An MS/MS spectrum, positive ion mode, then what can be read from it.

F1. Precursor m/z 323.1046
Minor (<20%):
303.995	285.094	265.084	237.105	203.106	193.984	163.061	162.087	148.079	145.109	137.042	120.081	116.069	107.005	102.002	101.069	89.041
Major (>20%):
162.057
The ion at 162.057 would be the monomer if this is a proton-bound dimer. Mass differences fit C3H2O3 to 237.105. By mass alone: 120.081 C8H10N+. No formula scored well. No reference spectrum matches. Observed at 3.6 min.

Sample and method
Organism listed for the study: Homo sapiens
MS platform: maXis
Preparation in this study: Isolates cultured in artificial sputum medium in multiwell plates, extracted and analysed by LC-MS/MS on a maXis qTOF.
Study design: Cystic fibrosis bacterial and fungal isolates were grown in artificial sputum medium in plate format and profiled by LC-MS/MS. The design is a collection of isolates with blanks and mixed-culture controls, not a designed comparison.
Material: culture
Medium: artificial sputum medium
Study: CF Strains ASM Media
